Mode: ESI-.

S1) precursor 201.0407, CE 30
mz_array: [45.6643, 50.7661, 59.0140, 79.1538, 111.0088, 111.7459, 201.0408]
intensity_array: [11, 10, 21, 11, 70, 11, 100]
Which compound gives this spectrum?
Assigned ions: 111.0088 C5H3O3-, 59.0140 C2H3O2-. The ion is C8H9O6-. Retention time: 5.5 min.
Ranked candidates for C8H10O6 [M-H]-: 3-ethoxycarbonylpent-2-enedioic acid, CCOC(=O)C(=CC(=O)O)CC(=O)O: 0.17 | not listed: 0.83

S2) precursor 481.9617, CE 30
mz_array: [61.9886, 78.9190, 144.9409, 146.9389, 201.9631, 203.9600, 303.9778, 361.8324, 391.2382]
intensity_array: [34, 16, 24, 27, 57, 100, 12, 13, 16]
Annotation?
Ion formula probably C18H13BrCl2N5O2-. What was isolated is the M+2 isotope of that ion. Retention time: 5.6 min.

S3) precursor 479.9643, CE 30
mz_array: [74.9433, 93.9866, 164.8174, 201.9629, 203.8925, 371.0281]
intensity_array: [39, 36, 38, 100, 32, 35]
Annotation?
Tentatively chlorantraniliprole, CNC(=O)c1cc(Cl)cc(C)c1NC(=O)c1cc(Br)nn1-c1ncccc1Cl (C18H14BrCl2N5O2, [M-H]-). Some main peaks are unassigned, so the spectrum may be mixed. Retention time: 5.6 min.

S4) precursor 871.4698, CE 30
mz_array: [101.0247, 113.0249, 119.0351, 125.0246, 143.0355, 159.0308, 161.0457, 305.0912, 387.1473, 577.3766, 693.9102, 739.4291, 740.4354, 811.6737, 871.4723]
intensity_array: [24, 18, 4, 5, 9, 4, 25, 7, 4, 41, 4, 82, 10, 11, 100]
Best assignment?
Mass differences fit C5H8O4 to 739.4291. Assigned ions: 739.4291 C39H63O13-, 577.3766 C33H53O8-, 161.0457 C6H9O5-, 143.0355 C6H7O4-, 113.0249 C5H5O3-, 101.0247 C4H5O3-. Tentatively CC1CCC2(OC1)OC1CC3C4CCC5CC(OC6OC(CO)C(OC7OCC(O)C(O)C7O)C(O)C6OC6OC(CO)C(O)C(O)C6O)CCC5(C)C4CCC3(C)C1C2C or a related isomer (C44H72O17, [M-H]-). Retention time: 5.7 min.
Ranked candidates for C44H72O17 [M-H]-: CC1CCC2(OC1)OC1CC3C4CCC5CC(OC6OC(CO)C(O)C(OC7OCC(O)C(O)C7O)C6OC6OC(CO)C(O)C(O)C6O)CCC5(C)C4CCC3(C)C1C2C: 0.20 | CC1CCC2(OC1)OC1CC3C4CCC5CC(OC6OC(CO)C(O)C(O)C6OC6OC(CO)C(O)C(OC7OCC(O)C(O)C7O)C6O)CCC5(C)C4CCC3(C)C1C2C (in silico): 0.04 | CC1CCC2(OC1)OC1CC3C4CCC5CC(OC6OC(CO)C(OC7OCC(O)C(O)C7O)C(O)C6OC6OC(CO)C(O)C(O)C6O)CCC5(C)C4CCC3(C)C1C2C: 0.03 | not listed: 0.73

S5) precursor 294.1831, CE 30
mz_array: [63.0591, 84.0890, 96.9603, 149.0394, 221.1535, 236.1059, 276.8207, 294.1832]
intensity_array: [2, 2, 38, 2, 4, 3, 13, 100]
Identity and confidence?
Tentatively Myristyl sulfate, CCCCCCCCCCCCCCOS(=O)(=O)O or a related isomer (C14H30O4S, [M-H]-). Class: Organic sulfuric acids and derivatives. What was isolated is the M+1 isotope of that ion. Retention time: 5.7 min.

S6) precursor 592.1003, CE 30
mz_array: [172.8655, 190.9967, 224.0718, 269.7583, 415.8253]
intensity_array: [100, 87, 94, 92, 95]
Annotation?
Likely inorganic or metal-containing ion. Retention time: 5.8 min.

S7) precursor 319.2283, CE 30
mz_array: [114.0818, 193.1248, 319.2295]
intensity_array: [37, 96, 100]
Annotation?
C20H31O3-; most likely C20H32O3 as [M-H]-. No structure assigned. This scan alone may not settle the call. Retention time: 6.0 min.

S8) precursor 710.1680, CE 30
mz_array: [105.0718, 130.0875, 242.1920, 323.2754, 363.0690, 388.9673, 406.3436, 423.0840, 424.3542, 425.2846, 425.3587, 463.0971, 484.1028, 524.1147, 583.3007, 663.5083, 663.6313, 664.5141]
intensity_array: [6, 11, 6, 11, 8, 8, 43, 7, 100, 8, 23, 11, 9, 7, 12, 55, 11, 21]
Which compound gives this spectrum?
No confident formula. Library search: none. Retention time: 6.4 min.

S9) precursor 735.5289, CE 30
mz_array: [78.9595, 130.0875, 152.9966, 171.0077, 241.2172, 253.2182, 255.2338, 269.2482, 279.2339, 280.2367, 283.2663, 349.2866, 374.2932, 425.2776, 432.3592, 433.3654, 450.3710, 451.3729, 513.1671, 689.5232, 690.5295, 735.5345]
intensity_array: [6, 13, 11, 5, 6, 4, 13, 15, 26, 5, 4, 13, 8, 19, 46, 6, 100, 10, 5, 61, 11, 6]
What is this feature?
Mass differences fit CH2O2 to 689.5232. No confident formula. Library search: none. Retention time: 6.8 min.

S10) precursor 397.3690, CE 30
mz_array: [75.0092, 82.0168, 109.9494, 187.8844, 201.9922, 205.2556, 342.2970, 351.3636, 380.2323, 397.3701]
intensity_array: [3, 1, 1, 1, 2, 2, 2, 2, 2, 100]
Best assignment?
Mass differences fit CH2O2 to 351.3636. Peaks explained: 351.3636 C24H47O-, 75.0092 C2H3O3-. Ion formula probably C25H49O3-. Retention time: 6.8 min.

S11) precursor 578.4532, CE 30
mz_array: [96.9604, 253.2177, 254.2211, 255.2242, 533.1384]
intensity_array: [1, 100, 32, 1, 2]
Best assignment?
The ion is C35H61O6-. What was isolated is the M+1 isotope of that ion. Retention time: 6.8 min.

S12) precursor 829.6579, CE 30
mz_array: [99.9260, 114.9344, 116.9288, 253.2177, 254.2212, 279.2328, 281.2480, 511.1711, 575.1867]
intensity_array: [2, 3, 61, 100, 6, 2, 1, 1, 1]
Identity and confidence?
Ion formula probably C51H89O8-. Retention time: 7.4 min.

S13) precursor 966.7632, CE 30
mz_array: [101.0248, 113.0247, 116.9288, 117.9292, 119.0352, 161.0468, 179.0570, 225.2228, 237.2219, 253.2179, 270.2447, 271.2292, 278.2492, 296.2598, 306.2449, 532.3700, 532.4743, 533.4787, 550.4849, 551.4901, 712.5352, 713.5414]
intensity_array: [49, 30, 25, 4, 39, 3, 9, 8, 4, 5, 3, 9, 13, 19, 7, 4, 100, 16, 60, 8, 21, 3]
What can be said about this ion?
No confident formula. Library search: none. Retention time: 7.4 min.

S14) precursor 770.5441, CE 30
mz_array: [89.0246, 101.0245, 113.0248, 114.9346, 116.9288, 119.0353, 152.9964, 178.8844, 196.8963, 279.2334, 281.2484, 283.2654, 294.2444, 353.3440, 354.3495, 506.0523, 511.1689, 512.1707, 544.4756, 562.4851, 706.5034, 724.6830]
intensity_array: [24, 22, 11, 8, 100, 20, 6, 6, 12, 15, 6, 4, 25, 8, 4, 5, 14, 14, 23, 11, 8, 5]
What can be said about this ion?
Assigned ions: 544.4756 C35H62NO3-, 294.2444 C18H32NO2-, 279.2334 C18H31O2-, 119.0353 C4H7O4-, 101.0245 C4H5O3-, 89.0246 C3H5O3-. Ion formula probably C42H76NO11-. Retention time: 7.5 min.

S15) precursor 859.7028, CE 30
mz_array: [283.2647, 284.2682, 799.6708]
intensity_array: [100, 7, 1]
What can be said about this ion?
Ion formula probably C53H95O8-. Retention time: 7.5 min.

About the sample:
Sample origin: Thermus thermophilus
Mass spectrometer: Thermo Orbitrap Exploris 120
This injection: method: negative ion mode; treatment: thermophilic isolate inoculated, 55 C for 48 hours; strain: isolate AR1; group: thermophile; material: sterilized milk culture; chromatography: Reversed phase; ACQUITY UPLC HSS T3 (150 x 2.1mm,1.8um)
Study: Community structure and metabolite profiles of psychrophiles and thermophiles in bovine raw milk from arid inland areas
